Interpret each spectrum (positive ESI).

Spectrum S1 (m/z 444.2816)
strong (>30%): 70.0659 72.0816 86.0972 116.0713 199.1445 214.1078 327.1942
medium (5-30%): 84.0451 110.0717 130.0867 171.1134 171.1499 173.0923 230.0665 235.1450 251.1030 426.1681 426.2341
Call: Ranked ion formulas (unconfirmed): C20H38N5O6+ (score 0.19, explains 88%). Small ions: 173.0923 C7H13N2O3+, 171.1499 C9H19N2O+, 171.1134 C8H15N2O2+, 130.0867 C6H12NO2+, 116.0713 C5H10NO2+, 110.0717 C5H8N3+, 86.0972 C5H12N+, 84.0451 C4H6NO+, 72.0816 C4H10N+, 70.0659 C4H8N+. Often a marker: 110.0717 (histidine immonium), 86.0972 (leucine or isoleucine immonium), 70.0659 (proline immonium); isomers are possible. RT = 6.8 min

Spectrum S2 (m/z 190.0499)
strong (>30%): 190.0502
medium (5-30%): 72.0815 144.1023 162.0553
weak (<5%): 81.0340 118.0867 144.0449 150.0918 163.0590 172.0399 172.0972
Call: Likely formula C10H7NO3 ([M+H]+, ion C10H8NO3+). RT = 6.8 min

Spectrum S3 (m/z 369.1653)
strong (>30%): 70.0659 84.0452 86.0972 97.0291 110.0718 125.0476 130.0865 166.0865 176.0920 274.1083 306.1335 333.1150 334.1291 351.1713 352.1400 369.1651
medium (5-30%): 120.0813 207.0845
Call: Likely formula C17H24N2O7 ([M+H]+, ion C17H25N2O7+). (p = 0.75). RT = 6.8 min.
Annotated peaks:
- 369.1651 = C17H25N2O7+ precursor
- 352.1400 = C17H22NO7+
- 334.1291 = C17H20NO6+
- 274.1083 = C15H16NO4+
- 176.0920 = C7H14NO4+
- 166.0865 = C9H12NO2+
- 130.0865 = C6H12NO2+
- 125.0476 = C6H7NO2+•
- 120.0813 = C8H10N+
- 97.0291 = C5H5O2+
- 86.0972 = C5H12N+
- 84.0452 = C4H6NO+
- 70.0659 = C4H8N+

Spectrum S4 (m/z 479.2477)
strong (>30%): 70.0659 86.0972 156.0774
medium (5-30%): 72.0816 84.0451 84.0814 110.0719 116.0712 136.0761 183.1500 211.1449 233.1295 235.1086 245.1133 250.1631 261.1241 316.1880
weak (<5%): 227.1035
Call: Small ions: 156.0774 C6H10N3O2+, 136.0761 C8H10NO+, 116.0712 C5H10NO2+, 110.0719 C5H8N3+, 86.0972 C5H12N+, 84.0814 C5H10N+, 84.0451 C4H6NO+, 72.0816 C4H10N+, 70.0659 C4H8N+. Often a marker: 136.0761 (tyrosine immonium), 110.0719 (histidine immonium), 86.0972 (leucine or isoleucine immonium); isomers are possible. RT = 6.8 min

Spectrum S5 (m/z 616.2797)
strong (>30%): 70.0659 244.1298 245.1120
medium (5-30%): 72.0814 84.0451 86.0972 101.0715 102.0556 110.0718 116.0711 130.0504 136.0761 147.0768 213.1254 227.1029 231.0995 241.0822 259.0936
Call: Small ions: 147.0768 C5H11N2O3+, 136.0761 C8H10NO+, 130.0504 C5H8NO3+, 116.0711 C5H10NO2+, 110.0718 C5H8N3+, 102.0556 C4H8NO2+, 101.0715 C4H9N2O+, 86.0972 C5H12N+, 84.0451 C4H6NO+, 72.0814 C4H10N+, 70.0659 C4H8N+. Often a marker: 136.0761 (tyrosine immonium), 86.0972 (leucine or isoleucine immonium), 70.0659 (proline immonium); isomers are possible. RT = 6.8 min

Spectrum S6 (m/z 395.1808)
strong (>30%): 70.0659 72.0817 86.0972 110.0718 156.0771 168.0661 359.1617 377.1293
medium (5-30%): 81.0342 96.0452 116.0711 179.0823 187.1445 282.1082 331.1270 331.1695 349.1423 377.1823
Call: Losses from the precursor: 2 H2O to 359.1617. Small ions: 168.0661 C8H10NO3+, 156.0771 C6H10N3O2+, 116.0711 C5H10NO2+, 110.0718 C5H8N3+, 96.0452 C5H6NO+, 86.0972 C5H12N+, 81.0342 C5H5O+, 70.0659 C4H8N+. Often a marker: 110.0718 (histidine immonium), 86.0972 (leucine or isoleucine immonium), 70.0659 (proline immonium); isomers are possible. RT = 6.8 min

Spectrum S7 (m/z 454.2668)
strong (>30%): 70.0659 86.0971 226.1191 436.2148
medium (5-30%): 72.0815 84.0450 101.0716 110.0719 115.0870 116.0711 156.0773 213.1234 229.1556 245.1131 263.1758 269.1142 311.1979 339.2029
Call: Small ions: 156.0773 C6H10N3O2+, 116.0711 C5H10NO2+, 115.0870 C5H11N2O+, 110.0719 C5H8N3+, 101.0716 C4H9N2O+, 86.0971 C5H12N+, 84.0450 C4H6NO+, 72.0815 C4H10N+, 70.0659 C4H8N+. Often a marker: 110.0719 (histidine immonium), 86.0971 (leucine or isoleucine immonium), 70.0659 (proline immonium); isomers are possible. RT = 6.8 min

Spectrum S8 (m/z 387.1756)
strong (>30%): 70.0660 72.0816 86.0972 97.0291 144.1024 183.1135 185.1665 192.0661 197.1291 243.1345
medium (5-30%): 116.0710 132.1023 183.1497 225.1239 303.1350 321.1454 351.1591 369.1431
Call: Tentative composition C17H27N2O8+. This ion alone may not settle the call. (p = 0.70). RT = 6.8 min.
Annotated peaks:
- 369.1431 = C17H23NO8+•
- 321.1454 = C16H21N2O5+
- 303.1350 = C16H19N2O4+
- 243.1345 = C11H19N2O4+
- 225.1239 = C11H17N2O3+
- 197.1291 = C10H17N2O2+
- 192.0661 = C10H10NO3+
- 185.1665 = C10H21N2O+
- 183.1497 = C10H19N2O+
- 183.1135 = C9H15N2O2+
- 144.1024 = C7H14NO2+
- 132.1023 = C6H14NO2+
- 116.0710 = C5H10NO2+
- 97.0291 = C5H5O2+
- 86.0972 = C5H12N+
- 72.0816 = C4H10N+
- 70.0660 = C4H8N+

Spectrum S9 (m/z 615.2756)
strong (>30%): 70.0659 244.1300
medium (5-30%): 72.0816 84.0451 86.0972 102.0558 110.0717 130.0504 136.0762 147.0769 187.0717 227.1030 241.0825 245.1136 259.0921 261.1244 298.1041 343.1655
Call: Small ions: 147.0769 C5H11N2O3+, 136.0762 C8H10NO+, 130.0504 C5H8NO3+, 110.0717 C5H8N3+, 102.0558 C4H8NO2+, 86.0972 C5H12N+, 84.0451 C4H6NO+, 72.0816 C4H10N+, 70.0659 C4H8N+. Often a marker: 136.0762 (tyrosine immonium), 86.0972 (leucine or isoleucine immonium), 70.0659 (proline immonium); isomers are possible. RT = 6.8 min

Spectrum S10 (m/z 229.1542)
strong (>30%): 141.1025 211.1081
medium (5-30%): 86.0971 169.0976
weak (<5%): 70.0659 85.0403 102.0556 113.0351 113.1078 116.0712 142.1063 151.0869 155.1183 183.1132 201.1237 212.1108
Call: Composition C11H21N2O3+; not identified further. Some main peaks are unassigned, so the spectrum may be mixed. RT = 6.8 min

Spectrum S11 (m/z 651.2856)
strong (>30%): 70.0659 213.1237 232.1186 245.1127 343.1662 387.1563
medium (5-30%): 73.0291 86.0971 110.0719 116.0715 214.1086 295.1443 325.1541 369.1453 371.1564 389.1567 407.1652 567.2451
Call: Small ions: 116.0715 C5H10NO2+, 110.0719 C5H8N3+, 86.0971 C5H12N+, 73.0291 C3H5O2+, 70.0659 C4H8N+. Often a marker: 110.0719 (histidine immonium), 86.0971 (leucine or isoleucine immonium), 70.0659 (proline immonium); isomers are possible. RT = 6.8 min

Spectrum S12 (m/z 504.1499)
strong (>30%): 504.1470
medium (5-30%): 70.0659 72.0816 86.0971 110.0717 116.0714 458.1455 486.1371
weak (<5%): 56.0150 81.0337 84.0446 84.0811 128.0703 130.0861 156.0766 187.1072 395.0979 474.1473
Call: Small ions: 116.0714 C5H10NO2+, 110.0717 C5H8N3+, 86.0971 C5H12N+, 84.0811 C5H10N+, 84.0446 C4H6NO+, 81.0337 C5H5O+, 72.0816 C4H10N+, 70.0659 C4H8N+. Often a marker: 110.0717 (histidine immonium), 86.0971 (leucine or isoleucine immonium), 84.0446 (glutamate or glutamine fragment); isomers are possible. RT = 6.8 min

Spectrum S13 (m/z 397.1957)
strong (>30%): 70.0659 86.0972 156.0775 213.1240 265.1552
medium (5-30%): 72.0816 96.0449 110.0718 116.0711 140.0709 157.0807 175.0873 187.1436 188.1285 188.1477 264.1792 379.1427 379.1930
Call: Losses from the precursor: C5H8O4 to 265.1552. Small ions: 156.0775 C6H10N3O2+, 140.0709 C7H10NO2+, 116.0711 C5H10NO2+, 110.0718 C5H8N3+, 96.0449 C5H6NO+, 86.0972 C5H12N+, 72.0816 C4H10N+, 70.0659 C4H8N+. Often a marker: 110.0718 (histidine immonium), 86.0972 (leucine or isoleucine immonium), 70.0659 (proline immonium); isomers are possible. RT = 6.8 min

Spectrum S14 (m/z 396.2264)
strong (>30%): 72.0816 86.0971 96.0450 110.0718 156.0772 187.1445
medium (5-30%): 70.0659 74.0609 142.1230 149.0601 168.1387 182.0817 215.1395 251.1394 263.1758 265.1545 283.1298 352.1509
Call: Small ions: 156.0772 C6H10N3O2+, 142.1230 C8H16NO+, 110.0718 C5H8N3+, 96.0450 C5H6NO+, 86.0971 C5H12N+, 74.0609 C3H8NO+, 72.0816 C4H10N+, 70.0659 C4H8N+. Often a marker: 110.0718 (histidine immonium), 86.0971 (leucine or isoleucine immonium), 70.0659 (proline immonium); isomers are possible. RT = 6.8 min

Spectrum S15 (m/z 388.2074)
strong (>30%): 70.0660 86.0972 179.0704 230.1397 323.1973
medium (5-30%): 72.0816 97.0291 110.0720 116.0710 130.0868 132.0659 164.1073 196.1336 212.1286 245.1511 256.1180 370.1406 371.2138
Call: Likely formula C17H29N3O7 ([M+H]+, ion C17H30N3O7+). A better scan would help confirm this. (p = 0.78). RT = 6.8 min.
Annotated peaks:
- 245.1511 = C11H21N2O4+
- 230.1397 = C11H20NO4+
- 212.1286 = C11H18NO3+
- 196.1336 = C11H18NO2+
- 179.0704 = C10H11O3+
- 164.1073 = C10H14NO+
- 132.0659 = C5H10NO3+
- 130.0868 = C6H12NO2+
- 116.0710 = C5H10NO2+
- 110.0720 = C5H8N3+
- 97.0291 = C5H5O2+
- 86.0972 = C5H12N+
- 72.0816 = C4H10N+
- 70.0660 = C4H8N+

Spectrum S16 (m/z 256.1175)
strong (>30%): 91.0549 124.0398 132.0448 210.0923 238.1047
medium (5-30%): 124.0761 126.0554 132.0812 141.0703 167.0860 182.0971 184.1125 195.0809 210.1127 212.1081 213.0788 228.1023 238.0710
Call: Likely formula C12H17NO5 ([M+H]+, ion C12H18NO5+). RT = 6.8 min

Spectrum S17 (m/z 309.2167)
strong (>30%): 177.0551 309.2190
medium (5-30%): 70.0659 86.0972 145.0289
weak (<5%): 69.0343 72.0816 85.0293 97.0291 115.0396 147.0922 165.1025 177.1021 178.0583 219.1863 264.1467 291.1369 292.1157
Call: Tentative composition C17H29N2O3+. Some main peaks are unassigned, so the spectrum may be mixed. RT = 6.8 min

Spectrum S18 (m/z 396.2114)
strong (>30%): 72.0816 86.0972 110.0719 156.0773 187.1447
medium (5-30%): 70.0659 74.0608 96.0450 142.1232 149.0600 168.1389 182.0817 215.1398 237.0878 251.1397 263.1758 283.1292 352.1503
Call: Small ions: 168.1389 C10H18NO+, 156.0773 C6H10N3O2+, 142.1232 C8H16NO+, 110.0719 C5H8N3+, 96.0450 C5H6NO+, 86.0972 C5H12N+, 74.0608 C3H8NO+, 72.0816 C4H10N+, 70.0659 C4H8N+. Often a marker: 110.0719 (histidine immonium), 86.0972 (leucine or isoleucine immonium), 70.0659 (proline immonium); isomers are possible. RT = 6.8 min

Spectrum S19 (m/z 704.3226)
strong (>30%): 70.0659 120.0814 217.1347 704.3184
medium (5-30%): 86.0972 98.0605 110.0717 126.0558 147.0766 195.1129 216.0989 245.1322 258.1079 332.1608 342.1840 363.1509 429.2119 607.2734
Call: Small ions: 147.0766 C5H11N2O3+, 126.0558 C6H8NO2+, 120.0814 C8H10N+, 110.0717 C5H8N3+, 98.0605 C5H8NO+, 86.0972 C5H12N+, 70.0659 C4H8N+. Often a marker: 120.0814 (phenylalanine immonium), 86.0972 (leucine or isoleucine immonium), 70.0659 (proline immonium); isomers are possible. RT = 6.8 min

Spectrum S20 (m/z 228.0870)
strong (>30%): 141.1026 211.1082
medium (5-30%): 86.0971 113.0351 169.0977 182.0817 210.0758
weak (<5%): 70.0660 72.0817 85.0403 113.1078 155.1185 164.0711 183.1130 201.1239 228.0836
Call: Tentative composition C10H14NO5+. A better scan would help confirm this. Some main peaks are unassigned, so the spectrum may be mixed. RT = 6.8 min

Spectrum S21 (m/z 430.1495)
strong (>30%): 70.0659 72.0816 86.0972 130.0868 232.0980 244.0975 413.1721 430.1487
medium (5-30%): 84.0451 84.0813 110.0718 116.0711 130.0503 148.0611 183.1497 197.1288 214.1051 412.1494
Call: Small ions: 148.0611 C5H10NO4+, 130.0868 C6H12NO2+, 130.0503 C5H8NO3+, 116.0711 C5H10NO2+, 110.0718 C5H8N3+, 86.0972 C5H12N+, 84.0813 C5H10N+, 84.0451 C4H6NO+, 72.0816 C4H10N+, 70.0659 C4H8N+. Often a marker: 110.0718 (histidine immonium), 86.0972 (leucine or isoleucine immonium), 84.0813 (lysine or pipecolate immonium); isomers are possible. RT = 6.8 min

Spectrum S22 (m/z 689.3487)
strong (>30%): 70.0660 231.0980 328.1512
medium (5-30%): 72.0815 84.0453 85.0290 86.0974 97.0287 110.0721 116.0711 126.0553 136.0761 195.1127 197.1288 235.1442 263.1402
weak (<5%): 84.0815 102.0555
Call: Small ions: 136.0761 C8H10NO+, 126.0553 C6H8NO2+, 116.0711 C5H10NO2+, 110.0721 C5H8N3+, 97.0287 C5H5O2+, 86.0974 C5H12N+, 85.0290 C4H5O2+, 84.0453 C4H6NO+, 72.0815 C4H10N+, 70.0660 C4H8N+. Often a marker: 70.0660 (proline immonium); isomers are possible. RT = 6.8 min

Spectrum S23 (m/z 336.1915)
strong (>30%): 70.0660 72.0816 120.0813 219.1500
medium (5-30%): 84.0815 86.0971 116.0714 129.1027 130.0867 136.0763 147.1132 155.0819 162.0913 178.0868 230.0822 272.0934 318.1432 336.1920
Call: Tentative composition C17H26N3O4+. (p = 0.59). RT = 6.8 min.
Structure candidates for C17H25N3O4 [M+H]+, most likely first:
- CC(=O)NC(Cc1ccccc1)C(=O)NC(CCCCN)C(=O)O (0.20)
- Phe-Val-Ala, CC(NC(=O)C(NC(=O)C(N)Cc1ccccc1)C(C)C)C(=O)O (0.08)
- Ala-Phe-Val, CC(N)C(=O)NC(Cc1ccccc1)C(=O)NC(C(=O)O)C(C)C (0.04)
- Val-Phe-Ala, CC(NC(=O)C(Cc1ccccc1)NC(=O)C(N)C(C)C)C(=O)O (0.03)
- not listed (0.65)
Annotated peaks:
- 336.1920 = C17H26N3O4+ precursor
- 219.1500 = C13H19N2O+
- 178.0868 = C10H12NO2+
- 162.0913 = C10H12NO+
- 155.0819 = C7H11N2O2+
- 147.1132 = C6H15N2O2+
- 136.0763 = C8H10NO+
- 130.0867 = C6H12NO2+
- 129.1027 = C6H13N2O+
- 120.0813 = C8H10N+
- 116.0714 = C5H10NO2+
- 86.0971 = C5H12N+
- 84.0815 = C5H10N+
- 72.0816 = C4H10N+
- 70.0660 = C4H8N+

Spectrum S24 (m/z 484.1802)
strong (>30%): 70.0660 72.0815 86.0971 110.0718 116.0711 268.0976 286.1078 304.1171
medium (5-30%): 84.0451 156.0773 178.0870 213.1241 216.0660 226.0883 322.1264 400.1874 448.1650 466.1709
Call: Ranked ion formulas (unconfirmed): C21H27N5NaO7+ (score 0.20, explains 92%). Small ions: 156.0773 C6H10N3O2+, 116.0711 C5H10NO2+, 110.0718 C5H8N3+, 86.0971 C5H12N+, 84.0451 C4H6NO+, 72.0815 C4H10N+, 70.0660 C4H8N+. Often a marker: 110.0718 (histidine immonium), 86.0971 (leucine or isoleucine immonium), 84.0451 (glutamate or glutamine fragment); isomers are possible. RT = 6.8 min

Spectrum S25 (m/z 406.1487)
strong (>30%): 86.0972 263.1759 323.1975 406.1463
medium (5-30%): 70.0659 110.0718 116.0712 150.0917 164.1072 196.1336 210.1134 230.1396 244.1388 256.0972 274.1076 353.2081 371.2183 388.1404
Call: Losses from the precursor: H2O to 388.1404, C5H8O4 to 274.1076. Small ions: 150.0917 C9H12NO+, 116.0712 C5H10NO2+, 110.0718 C5H8N3+, 86.0972 C5H12N+, 70.0659 C4H8N+. Often a marker: 86.0972 (leucine or isoleucine immonium), 70.0659 (proline immonium); isomers are possible. RT = 6.8 min

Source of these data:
Source given for the study: cereal vinegar sediment (food)
Instrument: Q Exactive HF-X
Preparation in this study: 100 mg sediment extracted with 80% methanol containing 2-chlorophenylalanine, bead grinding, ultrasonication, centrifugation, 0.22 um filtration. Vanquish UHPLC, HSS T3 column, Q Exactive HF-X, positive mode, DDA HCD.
Extract: 80% methanol
Method: positive mode, HSS T3, Q Exactive HF-X
Material: cereal vinegar sediment
Dataset: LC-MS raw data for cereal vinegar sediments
Tags: cereal vinegar sediment, LC-MS
Repository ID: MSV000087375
